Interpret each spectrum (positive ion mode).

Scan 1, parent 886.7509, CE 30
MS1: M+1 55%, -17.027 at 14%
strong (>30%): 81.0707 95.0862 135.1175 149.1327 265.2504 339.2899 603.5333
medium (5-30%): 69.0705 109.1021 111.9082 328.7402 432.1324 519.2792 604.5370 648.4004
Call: No confident formula. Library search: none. Retention time: 44.5 min.

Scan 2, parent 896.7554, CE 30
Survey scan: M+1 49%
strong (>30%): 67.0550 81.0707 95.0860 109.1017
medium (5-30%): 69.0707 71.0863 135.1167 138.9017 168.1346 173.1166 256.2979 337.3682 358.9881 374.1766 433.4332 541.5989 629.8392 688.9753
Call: No confident formula. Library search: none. Retention time: 44.4 min.

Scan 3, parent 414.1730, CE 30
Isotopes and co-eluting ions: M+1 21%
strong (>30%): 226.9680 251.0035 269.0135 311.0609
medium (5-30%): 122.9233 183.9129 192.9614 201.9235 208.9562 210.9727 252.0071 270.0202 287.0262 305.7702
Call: Reads as iron adduct ion (FeC16H38O6S+). Estimated probability 0.77. Retention time: 44.6 min.

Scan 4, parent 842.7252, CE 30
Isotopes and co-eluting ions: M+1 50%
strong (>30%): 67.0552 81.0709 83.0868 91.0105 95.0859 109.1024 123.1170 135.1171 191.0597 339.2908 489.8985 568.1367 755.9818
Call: Best ion formula, uncertain: C53H96NO6+. Retention time: 44.7 min.
Fragment ions: 67.0552 C5H7+; 81.0709 C6H9+; 83.0868 C6H11+; 95.0859 C7H11+; 109.1024 C8H13+; 123.1170 C9H15+; 135.1171 C10H15+; 339.2908 C21H39O3+

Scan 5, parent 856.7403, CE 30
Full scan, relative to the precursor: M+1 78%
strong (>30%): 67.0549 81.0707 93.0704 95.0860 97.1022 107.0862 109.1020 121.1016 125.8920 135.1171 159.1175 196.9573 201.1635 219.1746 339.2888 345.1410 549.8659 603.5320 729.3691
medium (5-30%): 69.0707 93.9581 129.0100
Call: Best ion formula, uncertain: C54H98NO6+. Retention time: 45.2 min.
Fragment ions: 67.0549 C5H7+; 69.0707 C5H9+; 81.0707 C6H9+; 93.0704 C7H9+; 95.0860 C7H11+; 97.1022 C7H13+; 107.0862 C8H11+; 109.1020 C8H13+; 121.1016 C9H13+; 135.1171 C10H15+; 159.1175 C12H15+; 201.1635 C15H21+; 219.1746 C15H23O+

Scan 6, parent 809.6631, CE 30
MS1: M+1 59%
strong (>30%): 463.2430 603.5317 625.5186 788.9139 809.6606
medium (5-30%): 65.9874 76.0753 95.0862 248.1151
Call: Ion formula C50H90NaO6+; adduct and structure open. Another ion of the same compound would help confirm this. Retention time: 44.8 min.

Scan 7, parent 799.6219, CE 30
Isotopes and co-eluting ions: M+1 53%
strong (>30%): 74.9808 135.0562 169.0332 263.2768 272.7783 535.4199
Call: Best ion formula, uncertain: C48H88KO6+. Another ion of the same compound would help confirm this. Much of the strong signal is not assigned to this ion. Retention time: 44.7 min.

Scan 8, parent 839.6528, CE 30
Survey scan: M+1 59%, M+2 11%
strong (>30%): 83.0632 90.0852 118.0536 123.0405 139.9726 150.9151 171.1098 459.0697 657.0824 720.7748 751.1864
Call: Best ion formula, uncertain: C51H92KO6+. Another ion of the same compound would help confirm this. Much of the strong signal is not assigned to this ion. Retention time: 45.0 min.

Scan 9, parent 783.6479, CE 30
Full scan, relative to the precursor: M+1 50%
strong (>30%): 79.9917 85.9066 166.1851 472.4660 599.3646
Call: Ion formula C48H88NaO6+; adduct and structure open. Another ion of the same compound would help confirm this. Much of the strong signal is not assigned to this ion. Retention time: 44.9 min.

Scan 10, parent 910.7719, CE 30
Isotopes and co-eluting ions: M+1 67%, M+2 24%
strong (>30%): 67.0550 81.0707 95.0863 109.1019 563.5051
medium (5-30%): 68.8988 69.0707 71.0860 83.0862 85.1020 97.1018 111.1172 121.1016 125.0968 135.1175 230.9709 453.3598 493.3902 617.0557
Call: No confident formula. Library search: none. Retention time: 45.3 min.

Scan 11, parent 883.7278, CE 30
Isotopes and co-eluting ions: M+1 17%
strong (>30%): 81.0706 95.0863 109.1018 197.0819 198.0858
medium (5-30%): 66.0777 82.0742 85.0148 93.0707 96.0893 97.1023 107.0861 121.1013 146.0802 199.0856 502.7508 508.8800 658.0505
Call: No confident formula. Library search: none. Retention time: 45.1 min.

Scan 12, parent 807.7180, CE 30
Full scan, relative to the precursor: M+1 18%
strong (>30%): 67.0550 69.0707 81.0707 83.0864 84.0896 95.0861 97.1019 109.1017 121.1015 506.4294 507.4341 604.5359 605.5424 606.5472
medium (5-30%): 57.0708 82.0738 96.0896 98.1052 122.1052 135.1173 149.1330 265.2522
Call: Best ion formula, uncertain: C49H95N2O6+. Another ion of the same compound would help confirm this. Estimated probability 0.89. Retention time: 44.9 min.
Fragment ions: 57.0708 C4H9+; 67.0550 C5H7+; 69.0707 C5H9+; 81.0707 C6H9+; 83.0864 C6H11+; 95.0861 C7H11+; 97.1019 C7H13+; 109.1017 C8H13+; 121.1015 C9H13+; 135.1173 C10H15+; 149.1330 C11H17+

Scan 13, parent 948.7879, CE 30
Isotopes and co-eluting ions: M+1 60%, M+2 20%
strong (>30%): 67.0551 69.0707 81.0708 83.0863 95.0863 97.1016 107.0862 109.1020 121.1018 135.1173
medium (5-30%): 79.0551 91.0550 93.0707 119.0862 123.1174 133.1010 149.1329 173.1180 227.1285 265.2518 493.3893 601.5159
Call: No confident formula. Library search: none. Retention time: 45.2 min.

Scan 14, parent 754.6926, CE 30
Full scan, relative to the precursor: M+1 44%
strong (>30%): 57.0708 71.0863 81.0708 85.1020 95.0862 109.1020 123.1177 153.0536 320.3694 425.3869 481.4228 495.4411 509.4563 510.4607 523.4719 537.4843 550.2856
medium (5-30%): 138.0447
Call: Ion formula C46H92NO6+; adduct and structure open. Estimated probability 0.99. Retention time: 45.1 min.
Fragment ions: 57.0708 C4H9+; 71.0863 C5H11+; 81.0708 C6H9+; 85.1020 C6H13+; 95.0862 C7H11+; 109.1020 C8H13+; 123.1177 C9H15+; 495.4411 C31H59O4+

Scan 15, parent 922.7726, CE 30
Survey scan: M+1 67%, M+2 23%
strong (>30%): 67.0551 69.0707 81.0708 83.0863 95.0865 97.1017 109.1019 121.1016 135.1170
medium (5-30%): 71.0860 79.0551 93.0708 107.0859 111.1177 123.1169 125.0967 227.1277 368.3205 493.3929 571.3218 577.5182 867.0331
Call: No confident formula. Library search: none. Retention time: 45.0 min.

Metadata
Study organism: Reticulitermes speratus
MS platform: Q Exactive
Sample metadata: organism: Reticulitermes speratus; tissue: Secondary queen midgut content; isolate: SQMC_MT552; sex: female
Accession: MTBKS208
